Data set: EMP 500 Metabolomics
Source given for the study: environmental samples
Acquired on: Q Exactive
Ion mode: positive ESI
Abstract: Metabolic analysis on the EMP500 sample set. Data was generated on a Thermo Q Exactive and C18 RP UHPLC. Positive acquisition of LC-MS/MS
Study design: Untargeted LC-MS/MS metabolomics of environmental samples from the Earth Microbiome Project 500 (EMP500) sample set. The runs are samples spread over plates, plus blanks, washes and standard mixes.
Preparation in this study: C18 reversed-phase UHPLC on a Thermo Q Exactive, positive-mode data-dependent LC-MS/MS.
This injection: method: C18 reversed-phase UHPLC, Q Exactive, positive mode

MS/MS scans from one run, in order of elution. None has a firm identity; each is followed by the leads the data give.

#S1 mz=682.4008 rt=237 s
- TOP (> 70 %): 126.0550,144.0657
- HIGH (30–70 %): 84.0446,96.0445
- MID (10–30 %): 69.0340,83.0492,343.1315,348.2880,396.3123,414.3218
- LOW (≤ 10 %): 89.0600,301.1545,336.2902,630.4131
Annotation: Tentative composition C32H60NO14+.
Fragment ions: 69.0340 C4H5O+; 83.0492 C5H7O+; 84.0446 C4H6NO+; 96.0445 C5H6NO+; 126.0550 C6H8NO2+; 144.0657 C6H10NO3+; 336.2902 C21H38NO2+; 343.1315 C23H19O3+; 396.3123 C23H42NO4+; 414.3218 C23H44NO5+

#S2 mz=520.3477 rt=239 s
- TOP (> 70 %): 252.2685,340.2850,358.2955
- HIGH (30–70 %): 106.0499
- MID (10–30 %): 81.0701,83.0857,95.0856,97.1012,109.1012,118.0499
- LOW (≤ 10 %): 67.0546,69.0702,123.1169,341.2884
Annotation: Tentative composition C26H50NO9+.
Fragment ions: 67.0546 C5H7+; 69.0702 C5H9+; 81.0701 C6H9+; 83.0857 C6H11+; 95.0856 C7H11+; 97.1012 C7H13+; 106.0499 C3H8NO3+; 109.1012 C8H13+; 118.0499 C4H8NO3+; 123.1169 C9H15+; 252.2685 C17H34N+; 340.2850 C20H38NO3+; 358.2955 C20H40NO4+

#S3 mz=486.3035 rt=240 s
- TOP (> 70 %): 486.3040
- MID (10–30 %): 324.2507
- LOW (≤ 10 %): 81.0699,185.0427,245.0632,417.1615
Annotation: Tentative composition C23H45NNaO8+. Class: Sphingolipids.
Fragment ions: 81.0699 C6H9+; 185.0427 C6H10NaO5+; 245.0632 C8H14NaO7+; 324.2507 C17H35NNaO3+; 486.3040 C23H45NNaO8+ (precursor)

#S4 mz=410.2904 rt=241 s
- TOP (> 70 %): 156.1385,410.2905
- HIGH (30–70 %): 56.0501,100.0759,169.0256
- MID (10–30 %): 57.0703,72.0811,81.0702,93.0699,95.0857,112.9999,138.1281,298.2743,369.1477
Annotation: Tentative composition C23H40NO5+.
Fragment ions: 56.0501 C3H6N+; 57.0703 C4H9+; 72.0811 C4H10N+; 81.0702 C6H9+; 93.0699 C7H9+; 95.0857 C7H11+; 100.0759 C5H10NO+; 138.1281 C9H16N+; 156.1385 C9H18NO+; 298.2743 C18H36NO2+; 410.2905 C23H40NO5+ (precursor)

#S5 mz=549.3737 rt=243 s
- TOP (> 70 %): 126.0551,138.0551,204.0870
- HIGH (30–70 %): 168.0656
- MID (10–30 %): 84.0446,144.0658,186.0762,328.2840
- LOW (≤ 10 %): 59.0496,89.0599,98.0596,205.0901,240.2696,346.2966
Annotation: Tentative composition C27H53N2O9+.
Fragment ions: 59.0496 C3H7O+; 84.0446 C4H6NO+; 89.0599 C4H9O2+; 126.0551 C6H8NO2+; 138.0551 C7H8NO2+; 144.0658 C6H10NO3+; 168.0656 C8H10NO3+; 186.0762 C8H12NO4+; 204.0870 C8H14NO5+; 240.2696 C16H34N+; 328.2840 C19H38NO3+; 346.2966 C19H40NO4+

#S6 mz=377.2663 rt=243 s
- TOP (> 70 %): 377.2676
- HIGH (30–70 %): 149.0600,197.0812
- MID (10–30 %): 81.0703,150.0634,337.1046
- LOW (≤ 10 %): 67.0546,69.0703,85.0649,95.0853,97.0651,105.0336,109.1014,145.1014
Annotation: Ion formula C23H37O4+; adduct and structure open. This scan alone may not settle the call.
Fragment ions: 67.0546 C5H7+; 69.0703 C5H9+; 81.0703 C6H9+; 85.0649 C5H9O+; 95.0853 C7H11+; 97.0651 C6H9O+; 105.0336 C7H5O+; 109.1014 C8H13+; 145.1014 C11H13+; 149.0600 C9H9O2+; 197.0812 C10H13O4+; 377.2676 C23H37O4+ (precursor)

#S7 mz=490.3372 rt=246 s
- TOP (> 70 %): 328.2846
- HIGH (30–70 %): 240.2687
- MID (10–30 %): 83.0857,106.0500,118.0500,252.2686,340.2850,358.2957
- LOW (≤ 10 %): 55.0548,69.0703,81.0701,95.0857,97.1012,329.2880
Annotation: Tentative composition C25H48NO8+.
Fragment ions: 55.0548 C4H7+; 69.0703 C5H9+; 81.0701 C6H9+; 83.0857 C6H11+; 95.0857 C7H11+; 97.1012 C7H13+; 106.0500 C3H8NO3+; 118.0500 C4H8NO3+; 240.2687 C16H34N+; 252.2686 C17H34N+; 328.2846 C19H38NO3+; 340.2850 C20H38NO3+; 358.2957 C20H40NO4+

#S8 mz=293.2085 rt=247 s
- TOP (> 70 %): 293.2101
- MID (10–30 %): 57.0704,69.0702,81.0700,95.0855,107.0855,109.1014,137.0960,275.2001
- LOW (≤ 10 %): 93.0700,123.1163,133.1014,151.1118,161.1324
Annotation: Small ions: 123.1163 C9H15+, 109.1014 C8H13+, 95.0855 C7H11+, 93.0700 C7H9+, 81.0700 C6H9+, 69.0702 C5H9+, 57.0704 C4H9+. Formula: undetermined. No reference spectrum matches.

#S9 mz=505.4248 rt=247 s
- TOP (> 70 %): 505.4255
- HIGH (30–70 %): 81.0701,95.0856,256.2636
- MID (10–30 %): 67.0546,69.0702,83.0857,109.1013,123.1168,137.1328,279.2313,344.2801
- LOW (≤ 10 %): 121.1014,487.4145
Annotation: Ion formula C32H57O4+; adduct and structure open.
Fragment ions: 67.0546 C5H7+; 69.0702 C5H9+; 81.0701 C6H9+; 83.0857 C6H11+; 95.0856 C7H11+; 109.1013 C8H13+; 121.1014 C9H13+; 123.1168 C9H15+; 137.1328 C10H17+; 279.2313 C18H31O2+; 487.4145 C32H55O3+ loss of H2O; 505.4255 C32H57O4+ (precursor)

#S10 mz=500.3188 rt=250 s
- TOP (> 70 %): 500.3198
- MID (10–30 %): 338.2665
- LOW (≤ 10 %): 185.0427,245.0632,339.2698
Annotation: Likely the lipid HexCer 18:0;O2 (C24H47NO8, [M+Na]+).
Fragment ions: 185.0427 C6H10NaO5+; 245.0632 C8H14NaO7+; 338.2665 C18H37NNaO3+; 500.3198 C24H47NNaO8+ (precursor)

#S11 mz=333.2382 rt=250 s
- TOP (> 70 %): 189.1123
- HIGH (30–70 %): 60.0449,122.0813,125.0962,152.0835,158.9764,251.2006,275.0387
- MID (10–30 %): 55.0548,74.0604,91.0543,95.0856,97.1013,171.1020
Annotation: Tentative composition C19H34NaO3+. This ion alone may not settle the call.

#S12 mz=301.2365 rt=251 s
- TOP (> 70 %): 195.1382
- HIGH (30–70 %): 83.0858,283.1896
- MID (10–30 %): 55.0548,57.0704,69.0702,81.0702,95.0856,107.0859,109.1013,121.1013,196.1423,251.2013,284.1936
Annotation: Tentative composition C17H33O4+.
Fragment ions: 55.0548 C4H7+; 57.0704 C4H9+; 69.0702 C5H9+; 81.0702 C6H9+; 83.0858 C6H11+; 95.0856 C7H11+; 107.0859 C8H11+; 109.1013 C8H13+; 121.1013 C9H13+; 251.2013 C16H27O2+ loss of CH6O2

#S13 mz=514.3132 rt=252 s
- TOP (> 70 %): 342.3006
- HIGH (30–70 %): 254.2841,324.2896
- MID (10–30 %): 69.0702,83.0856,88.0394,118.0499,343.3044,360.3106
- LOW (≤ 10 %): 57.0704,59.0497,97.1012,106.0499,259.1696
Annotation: Small ions: 118.0499 C4H8NO3+, 106.0499 C3H8NO3+, 97.1012 C7H13+, 88.0394 C3H6NO2+, 83.0856 C6H11+, 69.0702 C5H9+, 59.0497 C3H7O+, 57.0704 C4H9+. Formula candidates: C28H45NNaO6+, score 0.28; C25H44N3O8+, score 0.20. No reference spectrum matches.

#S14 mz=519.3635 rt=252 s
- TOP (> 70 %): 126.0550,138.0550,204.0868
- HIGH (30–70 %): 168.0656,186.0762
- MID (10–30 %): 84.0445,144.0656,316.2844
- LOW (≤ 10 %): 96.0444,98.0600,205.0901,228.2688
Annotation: Neutral losses: C8H13NO5 to 316.2844. Small ions: 144.0656 C6H10NO3+, 126.0550 C6H8NO2+, 84.0445 C4H6NO+. Possible markers: 84.0445 (glutamate or glutamine fragment). Formula: undetermined. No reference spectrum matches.

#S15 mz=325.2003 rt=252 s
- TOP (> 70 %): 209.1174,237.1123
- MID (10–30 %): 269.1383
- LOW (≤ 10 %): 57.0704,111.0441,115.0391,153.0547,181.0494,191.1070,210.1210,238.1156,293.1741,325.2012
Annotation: Ion C18H29O5+, likely [M+H]+ of C18H28O5; structure open.
Fragment ions: 57.0704 C4H9+; 111.0441 C6H7O2+; 153.0547 C8H9O3+; 181.0494 C9H9O4+; 191.1070 C12H15O2+; 209.1174 C12H17O3+; 237.1123 C13H17O4+ loss of C5H12O; 269.1383 C14H21O5+ loss of C4H8; 293.1741 C17H25O4+ loss of CH4O; 325.2012 C18H29O5+ (precursor)

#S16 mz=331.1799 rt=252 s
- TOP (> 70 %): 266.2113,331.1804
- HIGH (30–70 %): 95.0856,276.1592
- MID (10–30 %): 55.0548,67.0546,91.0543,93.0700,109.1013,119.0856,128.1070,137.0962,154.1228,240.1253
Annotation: Small ions: 154.1228 C9H16NO+, 137.0962 C9H13O+, 119.0856 C9H11+, 109.1013 C8H13+, 95.0856 C7H11+, 93.0700 C7H9+, 91.0543 C7H7+, 67.0546 C5H7+, 55.0548 C4H7+. Possible markers: 91.0543 (benzyl or tropylium). Formula: undetermined. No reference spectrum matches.

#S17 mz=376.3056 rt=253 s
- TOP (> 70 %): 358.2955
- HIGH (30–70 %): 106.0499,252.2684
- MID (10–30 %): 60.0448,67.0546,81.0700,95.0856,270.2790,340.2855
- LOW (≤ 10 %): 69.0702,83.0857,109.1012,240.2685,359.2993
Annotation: A weak lead: Cer 20:0;O4, C20H41NO5, [M+H]+.
Fragment ions: 60.0448 C2H6NO+; 67.0546 C5H7+; 69.0702 C5H9+; 81.0700 C6H9+; 83.0857 C6H11+; 95.0856 C7H11+; 106.0499 C3H8NO3+; 109.1012 C8H13+; 240.2685 C16H34N+; 252.2684 C17H34N+; 270.2790 C17H36NO+; 340.2855 C20H38NO3+ loss of 2 H2O; 358.2955 C20H40NO4+ loss of H2O

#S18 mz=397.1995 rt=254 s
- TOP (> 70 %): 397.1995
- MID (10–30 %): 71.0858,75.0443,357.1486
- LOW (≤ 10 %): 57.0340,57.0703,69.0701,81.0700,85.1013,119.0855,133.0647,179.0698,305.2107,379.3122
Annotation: Tentative composition C22H30NaO5+. This scan alone may not settle the call.
Fragment ions: 57.0340 C3H5O+; 57.0703 C4H9+; 69.0701 C5H9+; 71.0858 C5H11+; 75.0443 C3H7O2+; 81.0700 C6H9+; 85.1013 C6H13+; 119.0855 C9H11+; 133.0647 C9H9O+; 179.0698 C10H11O3+; 305.2107 C19H29O3+ loss of C3HNaO2; 397.1995 C22H30NaO5+ (precursor)

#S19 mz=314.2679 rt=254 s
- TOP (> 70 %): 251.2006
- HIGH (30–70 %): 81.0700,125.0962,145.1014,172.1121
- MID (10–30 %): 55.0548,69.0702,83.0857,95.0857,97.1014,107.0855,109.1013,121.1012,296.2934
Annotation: Ion C18H36NO3+, likely [M+NH4]+ of C18H32O3; structure open.
Fragment ions: 55.0548 C4H7+; 69.0702 C5H9+; 81.0700 C6H9+; 83.0857 C6H11+; 95.0857 C7H11+; 97.1014 C7H13+; 107.0855 C8H11+; 109.1013 C8H13+; 121.1012 C9H13+; 125.0962 C8H13O+; 145.1014 C11H13+; 251.2006 C16H27O2+ loss of C2H9NO

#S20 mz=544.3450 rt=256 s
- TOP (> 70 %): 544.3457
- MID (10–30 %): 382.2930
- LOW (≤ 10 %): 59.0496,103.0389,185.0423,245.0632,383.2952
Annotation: A weak lead: HexCer 20:0;O3, C26H51NO9, [M+Na]+.
Fragment ions: 185.0423 C6H10NaO5+; 245.0632 C8H14NaO7+; 382.2930 C20H41NNaO4+; 544.3457 C26H51NNaO9+ (precursor)

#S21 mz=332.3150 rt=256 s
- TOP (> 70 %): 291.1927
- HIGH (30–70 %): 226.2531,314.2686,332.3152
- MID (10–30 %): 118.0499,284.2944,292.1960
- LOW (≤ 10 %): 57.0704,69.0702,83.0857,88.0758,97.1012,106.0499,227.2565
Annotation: Tentative composition C19H42NO3+. This scan alone may not settle the call.

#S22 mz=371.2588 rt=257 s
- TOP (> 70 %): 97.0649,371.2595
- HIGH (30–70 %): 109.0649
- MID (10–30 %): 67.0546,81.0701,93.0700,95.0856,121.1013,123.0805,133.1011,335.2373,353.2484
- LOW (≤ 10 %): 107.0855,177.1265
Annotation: [M+H]+ of C24H34O3; a weak lead is CC(C=CC(=O)O)C1CCC2C3CCC4=CC(=O)CCC4(C)C3CCC12C or something close to it. Class: Steroids and steroid derivatives.
Candidates for C24H34O3 [M+H]+, with the chance of each: 40% CC(C=CC(=O)O)C1CCC2C3CCC4=CC(=O)CCC4(C)C3CCC12C; 5% CC1CCC2(C)C(CCC23CCC(=O)O3)C12CCC1=CC(=O)CCC1(C)C2; 3% CC1C2C3CCC4=CC(=O)CCC4(C)C3CCC2(C)C2(CCC(=O)O2)C1C; 52% other
Fragment ions: 67.0546 C5H7+; 81.0701 C6H9+; 93.0700 C7H9+; 95.0856 C7H11+; 97.0649 C6H9O+; 107.0855 C8H11+; 109.0649 C7H9O+; 121.1013 C9H13+; 123.0805 C8H11O+; 133.1011 C10H13+; 335.2373 C24H31O+ loss of 2 H2O; 353.2484 C24H33O2+ loss of H2O; 371.2595 C24H35O3+ (precursor)

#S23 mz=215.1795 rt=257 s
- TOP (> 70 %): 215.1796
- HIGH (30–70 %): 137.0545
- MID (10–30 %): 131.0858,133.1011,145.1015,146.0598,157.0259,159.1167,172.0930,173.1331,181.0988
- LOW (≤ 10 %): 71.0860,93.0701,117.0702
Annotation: Ion formula C16H23+; adduct and structure open. This scan alone may not settle the call.

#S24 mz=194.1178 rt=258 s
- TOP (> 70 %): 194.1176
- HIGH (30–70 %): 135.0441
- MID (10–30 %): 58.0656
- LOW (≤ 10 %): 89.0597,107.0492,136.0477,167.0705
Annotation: Ion C11H16NO2+, likely [M]+ of C11H16NO2; structure open.
Candidates for C11H16NO2 [M]+, with the chance of each: 57% (4-carboxyphenyl)methyl-trimethylazanium, C[N+](C)(C)Cc1ccc(C(=O)O)cc1; 6% (3-carboxyphenyl)methyl-trimethylazanium, C[N+](C)(C)Cc1cccc(C(=O)O)c1; 37% other
Fragment ions: 58.0656 C3H8N+; 107.0492 C7H7O+ loss of C4H9NO; 135.0441 C8H7O2+ loss of C3H9N; 194.1176 C11H16NO2+ (precursor)

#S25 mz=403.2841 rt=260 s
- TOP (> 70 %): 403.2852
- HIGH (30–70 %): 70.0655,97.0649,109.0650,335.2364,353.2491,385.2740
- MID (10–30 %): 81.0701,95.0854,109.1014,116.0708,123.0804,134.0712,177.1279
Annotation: Neutral losses: H2O to 385.2740. Small ions: 134.0712 C7H8N3+, 116.0708 C5H10NO2+, 109.1014 C8H13+, 109.0650 C7H9O+, 97.0649 C6H9O+, 95.0854 C7H11+, 81.0701 C6H9+, 70.0655 C4H8N+. Possible markers: 70.0655 (proline immonium). Formula: undetermined. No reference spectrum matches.

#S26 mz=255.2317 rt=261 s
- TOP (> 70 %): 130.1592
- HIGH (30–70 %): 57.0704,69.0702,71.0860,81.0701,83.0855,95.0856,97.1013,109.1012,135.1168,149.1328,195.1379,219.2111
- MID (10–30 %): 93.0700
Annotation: Ion formula C16H31O2+; adduct and structure open. Class: Fatty Acyls.
Fragment ions: 57.0704 C4H9+; 69.0702 C5H9+; 71.0860 C5H11+; 81.0701 C6H9+; 83.0855 C6H11+; 93.0700 C7H9+; 95.0856 C7H11+; 97.1013 C7H13+; 109.1012 C8H13+; 135.1168 C10H15+; 219.2111 C16H27+ loss of 2 H2O

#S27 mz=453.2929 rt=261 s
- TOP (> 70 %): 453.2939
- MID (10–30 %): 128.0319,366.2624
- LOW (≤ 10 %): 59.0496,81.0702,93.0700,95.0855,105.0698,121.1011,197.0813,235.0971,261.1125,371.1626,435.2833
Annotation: Ion C22H42N2NaO6+, likely [M+Na]+ of C22H42N2O6; structure open. Class: Carboxylic acids and derivatives. This ion alone may not settle the call.
Fragment ions: 59.0496 C3H7O+; 81.0702 C6H9+; 93.0700 C7H9+; 95.0855 C7H11+; 105.0698 C8H9+; 121.1011 C9H13+; 128.0319 C3H7NNaO3+; 197.0813 C10H13O4+; 235.0971 C13H15O4+; 435.2833 C22H40N2NaO5+ loss of H2O; 453.2939 C22H42N2NaO6+ (precursor)

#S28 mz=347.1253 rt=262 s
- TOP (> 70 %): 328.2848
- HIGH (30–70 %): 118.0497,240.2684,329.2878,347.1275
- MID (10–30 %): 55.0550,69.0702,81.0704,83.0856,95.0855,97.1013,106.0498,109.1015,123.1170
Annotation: Ion formula C20H20NaO4+; adduct and structure open. This ion alone may not settle the call.

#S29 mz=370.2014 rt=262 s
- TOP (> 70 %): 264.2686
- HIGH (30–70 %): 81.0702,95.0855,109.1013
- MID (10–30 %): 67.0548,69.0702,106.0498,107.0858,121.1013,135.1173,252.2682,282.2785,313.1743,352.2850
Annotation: Tentative composition C22H28NO4+. This scan alone may not settle the call.
Fragment ions: 67.0548 C5H7+; 69.0702 C5H9+; 81.0702 C6H9+; 95.0855 C7H11+; 107.0858 C8H11+; 109.1013 C8H13+; 121.1013 C9H13+; 135.1173 C10H15+
